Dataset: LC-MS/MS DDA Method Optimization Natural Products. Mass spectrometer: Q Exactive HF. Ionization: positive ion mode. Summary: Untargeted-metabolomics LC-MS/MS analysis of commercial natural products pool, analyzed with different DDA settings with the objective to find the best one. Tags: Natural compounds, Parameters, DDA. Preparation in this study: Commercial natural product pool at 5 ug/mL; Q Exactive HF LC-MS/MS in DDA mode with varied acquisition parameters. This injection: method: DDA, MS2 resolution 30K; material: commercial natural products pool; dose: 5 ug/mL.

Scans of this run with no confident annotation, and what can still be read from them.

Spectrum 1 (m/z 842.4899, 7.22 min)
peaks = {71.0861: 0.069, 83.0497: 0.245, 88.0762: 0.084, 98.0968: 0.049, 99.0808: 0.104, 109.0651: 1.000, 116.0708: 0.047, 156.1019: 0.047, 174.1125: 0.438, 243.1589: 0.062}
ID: [M+H]+ of C43H71NO15; a weak lead is CCCCCC(=O)OC1C(C)OC(OC2C(C)OC(OC3C(CC=O)CC(C)C(O)C=CC=CCC(C)OC(=O)CC(OC(C)=O)C3OC)C(O)C2N(C)C)CC1(C)O or something close to it. Confidence 0.53.
Candidates for C43H71NO15 [M+H]+, with the chance of each: 16% CCCCCC(=O)OC1C(C)OC(OC2C(C)OC(OC3C(CC=O)CC(C)C(O)C=CC=CCC(C)OC(=O)CC(OC(C)=O)C3OC)C(O)C2N(C)C)CC1(C)O; 10% COC1C(OC(C)=O)CC(=O)OC(C)CC=CC=CC(O)C(C)CC(CC=O)C1OC1OC(C)C(OC2CC(C)(O)C(OC(=O)CCC(C)C)C(C)O2)C(N(C)C)C1O; 3% CCC(=O)OC1CC(=O)OC(C)CC=CC=CC(O)C(C)CC(CC=O)C(OC2OC(C)C(OC3CC(C)(O)C(OC(=O)CC(C)C)C(C)O3)C(N(C)C)C2O)C1OC; 71% something else
Peak formulas, by exact mass: 71.0861: C5H11+; 83.0497: C5H7O+; 88.0762: C4H10NO+; 98.0968: C6H12N+; 99.0808: C6H11O+; 109.0651: C7H9O+; 116.0708: C5H10NO2+; 156.1019: C8H14NO2+; 174.1125: C8H16NO3+; 243.1589: C13H23O4+

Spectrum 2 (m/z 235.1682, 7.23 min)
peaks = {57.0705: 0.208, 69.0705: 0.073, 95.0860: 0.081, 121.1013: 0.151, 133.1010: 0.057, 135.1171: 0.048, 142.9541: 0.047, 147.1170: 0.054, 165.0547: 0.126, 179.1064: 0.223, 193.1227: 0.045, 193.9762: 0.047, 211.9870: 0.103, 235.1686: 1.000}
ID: Neutral losses: C4H8 to 179.1064. Low-mass fragments fit 147.1170 C11H15+, 135.1171 C10H15+, 133.1010 C10H13+, 121.1013 C9H13+, 95.0860 C7H11+, 69.0705 C5H9+. Formula: undetermined. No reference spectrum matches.

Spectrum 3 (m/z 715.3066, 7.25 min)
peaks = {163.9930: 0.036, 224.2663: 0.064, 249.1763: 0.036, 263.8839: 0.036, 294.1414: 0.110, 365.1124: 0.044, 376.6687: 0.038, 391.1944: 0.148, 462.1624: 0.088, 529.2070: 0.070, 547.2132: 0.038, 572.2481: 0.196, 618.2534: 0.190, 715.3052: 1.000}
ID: Likely formula C35H44N6O9 ([M+Na]+, ion C35H44N6NaO9+). Confidence 0.77.
Peak formulas, by exact mass: 294.1414: C9H20N5O6+; 462.1624: C20H24N5O8+; 529.2070: C27H30N4NaO6+; 547.2132: C22H32N6NaO9+; 572.2481: C29H35N5NaO6+; 618.2534: C30H37N5NaO8+ (C5H7NO lost); 715.3052: precursor
